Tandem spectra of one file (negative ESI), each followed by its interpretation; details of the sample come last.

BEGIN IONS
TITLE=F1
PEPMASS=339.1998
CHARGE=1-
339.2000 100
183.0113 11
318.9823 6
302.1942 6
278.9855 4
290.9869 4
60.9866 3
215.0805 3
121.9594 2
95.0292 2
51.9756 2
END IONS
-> Ion formula probably C19H31O3S-. This scan alone may not settle the call. It comes off at 7.1 min.

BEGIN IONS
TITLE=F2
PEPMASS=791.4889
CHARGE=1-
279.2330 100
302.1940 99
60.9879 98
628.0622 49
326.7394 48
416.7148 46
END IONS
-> Ion formula probably C44H72O10P-. This scan alone may not settle the call. Some main peaks are unassigned, so the spectrum may be mixed. It comes off at 7.1 min.

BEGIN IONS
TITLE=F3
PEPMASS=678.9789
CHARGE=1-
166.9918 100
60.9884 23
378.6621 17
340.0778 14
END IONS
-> Reads as inorganic or metal-containing ion. This scan alone may not settle the call. Estimated probability 0.78. It comes off at 7.1 min.

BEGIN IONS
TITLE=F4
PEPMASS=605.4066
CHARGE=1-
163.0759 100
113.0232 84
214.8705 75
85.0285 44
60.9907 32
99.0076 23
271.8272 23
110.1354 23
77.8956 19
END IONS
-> Ion formula probably C35H57O8-. It comes off at 7.2 min.

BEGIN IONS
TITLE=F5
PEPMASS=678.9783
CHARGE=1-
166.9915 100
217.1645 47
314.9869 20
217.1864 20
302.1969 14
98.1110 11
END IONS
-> Reads as inorganic or metal-containing ion. This scan alone may not settle the call. Estimated probability 0.78. It comes off at 7.3 min.

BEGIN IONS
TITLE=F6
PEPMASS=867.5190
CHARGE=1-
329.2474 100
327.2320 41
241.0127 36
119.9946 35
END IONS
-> Ion formula probably C50H76O10P-. This scan alone may not settle the call. It comes off at 7.4 min.

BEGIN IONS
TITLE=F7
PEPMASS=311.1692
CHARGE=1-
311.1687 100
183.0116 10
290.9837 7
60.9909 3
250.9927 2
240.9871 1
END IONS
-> Composition C17H27O3S-; not identified further. This scan alone may not settle the call. It comes off at 7.4 min.

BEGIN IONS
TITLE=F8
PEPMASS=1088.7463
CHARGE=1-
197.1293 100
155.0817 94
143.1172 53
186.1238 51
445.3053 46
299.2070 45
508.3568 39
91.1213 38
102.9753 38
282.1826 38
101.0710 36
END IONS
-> Ion formula probably C55H98N11O11-. Estimated probability 0.59. It comes off at 7.5 min.
Chance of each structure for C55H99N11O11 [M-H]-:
CCC1NC(=O)CN(C)C(=O)C(C(C)C)N(C)C(=O)C(CC(C)C)N(C)C(=O)C(CC(C)C)N(C)C(=O)C(C)NC(=O)C(C)NC(=O)C(CC(C)C)N(C)C(=O)C(C(C)C)NC(=O)C(CC(C)C)N(C)C(=O)CN(C)C1=O 0.19
something else 0.81
Fragment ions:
155.0817 = C5H9N5O-•
282.1826 = C14H24N3O3-
508.3568 = C31H46N3O3-

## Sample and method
Source: Mus musculus
Acquired on: Thermo Q Exactive HF-X Orbitrap
Genotype: p53 K316P mutant
Extract: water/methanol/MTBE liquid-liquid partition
Material: liver
Strain: C57BL/6J
Method: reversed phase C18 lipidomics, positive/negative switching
Sample metadata: chromatography: Reversed phase; Acquity BEH C18 (100 x 2.1mm, 1.7um)
Data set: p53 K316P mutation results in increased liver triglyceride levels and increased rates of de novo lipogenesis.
